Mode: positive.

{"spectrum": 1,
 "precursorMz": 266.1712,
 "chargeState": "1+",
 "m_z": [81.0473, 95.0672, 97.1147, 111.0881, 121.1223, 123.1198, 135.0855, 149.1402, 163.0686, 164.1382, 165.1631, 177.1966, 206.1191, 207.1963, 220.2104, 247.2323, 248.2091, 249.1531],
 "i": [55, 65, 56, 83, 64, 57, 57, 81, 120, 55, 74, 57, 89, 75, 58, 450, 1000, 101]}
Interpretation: Ion formula C13H25NNaO3+; adduct and structure open. This ion alone may not settle the call. Some main peaks are unassigned, so the spectrum may be mixed. Retention time: 26.6 min.

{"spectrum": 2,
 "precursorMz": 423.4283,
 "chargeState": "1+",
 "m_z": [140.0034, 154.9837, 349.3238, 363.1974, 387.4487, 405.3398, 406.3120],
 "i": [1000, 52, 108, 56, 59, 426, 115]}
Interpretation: Tentative composition C27H55N2O+. This scan alone may not settle the call. Some main peaks are unassigned, so the spectrum may be mixed. Retention time: 26.7 min.

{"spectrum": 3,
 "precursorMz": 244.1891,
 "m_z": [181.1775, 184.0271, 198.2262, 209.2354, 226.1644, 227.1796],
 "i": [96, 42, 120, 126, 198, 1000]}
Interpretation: Tentative composition C13H26NO3+. Some main peaks are unassigned, so the spectrum may be mixed. Retention time: 26.8 min.

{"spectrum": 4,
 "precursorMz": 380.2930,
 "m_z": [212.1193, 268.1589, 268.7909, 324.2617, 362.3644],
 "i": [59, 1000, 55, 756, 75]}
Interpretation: Ion formula C26H38NO+; adduct and structure open. This scan alone may not settle the call. Retention time: 27.2 min.

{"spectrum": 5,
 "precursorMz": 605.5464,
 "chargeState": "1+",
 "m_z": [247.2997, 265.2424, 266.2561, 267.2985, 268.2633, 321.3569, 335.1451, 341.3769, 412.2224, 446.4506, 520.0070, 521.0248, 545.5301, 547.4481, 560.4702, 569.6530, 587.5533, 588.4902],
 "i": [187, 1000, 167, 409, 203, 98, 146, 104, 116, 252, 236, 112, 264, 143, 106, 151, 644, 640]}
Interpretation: Ion formula C39H73O4+; adduct and structure open. This scan alone may not settle the call. Retention time: 27.6 min.

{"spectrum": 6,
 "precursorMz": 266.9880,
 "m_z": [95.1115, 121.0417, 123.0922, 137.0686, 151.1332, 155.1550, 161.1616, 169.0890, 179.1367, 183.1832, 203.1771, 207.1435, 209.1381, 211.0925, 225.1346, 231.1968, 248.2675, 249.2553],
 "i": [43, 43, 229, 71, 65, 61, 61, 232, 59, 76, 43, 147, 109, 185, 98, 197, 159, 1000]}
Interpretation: Likely inorganic or metal-containing ion. This scan alone may not settle the call. Retention time: 27.8 min.

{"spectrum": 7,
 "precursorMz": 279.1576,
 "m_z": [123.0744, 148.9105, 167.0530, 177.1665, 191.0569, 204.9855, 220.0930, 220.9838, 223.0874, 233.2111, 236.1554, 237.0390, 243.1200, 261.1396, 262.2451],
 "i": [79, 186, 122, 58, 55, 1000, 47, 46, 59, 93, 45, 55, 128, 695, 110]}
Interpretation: Ion formula C16H23O4+; adduct and structure open. This scan alone may not settle the call. Some main peaks are unassigned, so the spectrum may be mixed. Retention time: 27.9 min.

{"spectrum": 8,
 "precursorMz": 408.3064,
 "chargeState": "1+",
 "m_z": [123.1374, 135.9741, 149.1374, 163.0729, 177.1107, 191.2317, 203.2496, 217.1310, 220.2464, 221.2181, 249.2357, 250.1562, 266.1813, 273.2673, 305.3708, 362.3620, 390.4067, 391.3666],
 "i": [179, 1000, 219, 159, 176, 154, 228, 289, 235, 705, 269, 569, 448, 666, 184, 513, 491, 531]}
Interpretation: Tentative composition C24H42NO4+. This scan alone may not settle the call. Some main peaks are unassigned, so the spectrum may be mixed. Retention time: 28.0 min.

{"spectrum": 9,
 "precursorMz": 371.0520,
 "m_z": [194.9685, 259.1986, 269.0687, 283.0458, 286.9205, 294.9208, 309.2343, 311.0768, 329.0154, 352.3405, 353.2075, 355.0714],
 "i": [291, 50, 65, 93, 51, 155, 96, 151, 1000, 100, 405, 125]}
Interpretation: Likely metal adduct ion. This scan alone may not settle the call. Retention time: 28.2 min.

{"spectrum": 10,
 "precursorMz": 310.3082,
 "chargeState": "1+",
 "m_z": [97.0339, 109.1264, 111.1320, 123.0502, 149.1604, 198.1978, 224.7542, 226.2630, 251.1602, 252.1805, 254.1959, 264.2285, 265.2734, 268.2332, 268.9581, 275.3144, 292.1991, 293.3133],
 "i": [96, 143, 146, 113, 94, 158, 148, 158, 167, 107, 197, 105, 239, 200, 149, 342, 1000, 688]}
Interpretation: Tentative composition C20H40NO+. This scan alone may not settle the call. Some main peaks are unassigned, so the spectrum may be mixed. Retention time: 28.4 min.

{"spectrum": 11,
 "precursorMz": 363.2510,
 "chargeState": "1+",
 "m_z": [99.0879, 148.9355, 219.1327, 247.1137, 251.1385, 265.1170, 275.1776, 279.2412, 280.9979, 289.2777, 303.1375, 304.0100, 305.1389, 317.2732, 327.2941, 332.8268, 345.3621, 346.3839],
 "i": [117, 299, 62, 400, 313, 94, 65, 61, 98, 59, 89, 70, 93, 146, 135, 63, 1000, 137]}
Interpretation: Ion formula C22H35O4+; adduct and structure open. This scan alone may not settle the call. Retention time: 28.4 min.

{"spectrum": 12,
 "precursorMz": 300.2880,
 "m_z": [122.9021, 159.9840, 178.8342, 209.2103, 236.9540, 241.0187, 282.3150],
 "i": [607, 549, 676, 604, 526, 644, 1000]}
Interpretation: Ion formula C18H38NO2+; adduct and structure open. Retention time: 28.5 min.

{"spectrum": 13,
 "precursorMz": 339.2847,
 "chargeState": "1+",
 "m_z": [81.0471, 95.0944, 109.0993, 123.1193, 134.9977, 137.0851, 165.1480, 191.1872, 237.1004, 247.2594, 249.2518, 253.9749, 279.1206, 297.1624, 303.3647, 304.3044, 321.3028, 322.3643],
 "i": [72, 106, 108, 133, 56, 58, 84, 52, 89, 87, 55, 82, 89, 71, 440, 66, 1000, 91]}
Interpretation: Tentative composition C19H40NaO3+. This ion alone may not settle the call. Retention time: 28.6 min.

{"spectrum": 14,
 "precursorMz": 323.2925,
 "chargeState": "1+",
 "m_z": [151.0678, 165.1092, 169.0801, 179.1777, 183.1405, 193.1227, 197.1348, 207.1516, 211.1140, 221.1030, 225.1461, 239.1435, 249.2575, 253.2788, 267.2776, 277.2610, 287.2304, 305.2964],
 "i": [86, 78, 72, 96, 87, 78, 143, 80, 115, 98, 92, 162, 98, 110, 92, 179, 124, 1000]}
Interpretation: Ion formula C21H39O2+; adduct and structure open. This scan alone may not settle the call. Some main peaks are unassigned, so the spectrum may be mixed. Retention time: 28.8 min.

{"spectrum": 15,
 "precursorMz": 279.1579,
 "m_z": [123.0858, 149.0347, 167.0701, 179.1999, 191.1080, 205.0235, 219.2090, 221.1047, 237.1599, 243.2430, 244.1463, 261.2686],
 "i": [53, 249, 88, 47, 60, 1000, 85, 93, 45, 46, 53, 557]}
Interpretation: Ion formula C16H23O4+; adduct and structure open. This scan alone may not settle the call. Some main peaks are unassigned, so the spectrum may be mixed. Retention time: 29.0 min.

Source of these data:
Sample origin: Homo sapiens
Instrument: LTQ Orbitrap Velos
Study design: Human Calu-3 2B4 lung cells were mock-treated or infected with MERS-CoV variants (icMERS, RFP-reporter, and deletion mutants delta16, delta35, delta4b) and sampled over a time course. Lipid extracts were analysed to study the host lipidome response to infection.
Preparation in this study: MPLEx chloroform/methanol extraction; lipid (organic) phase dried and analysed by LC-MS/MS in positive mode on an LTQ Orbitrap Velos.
Material: Calu-3 2B4 cells
Treatment: MERS-CoV delta35 mutant infection
Method: lipidomics, positive mode
Time: 0 hours
Title: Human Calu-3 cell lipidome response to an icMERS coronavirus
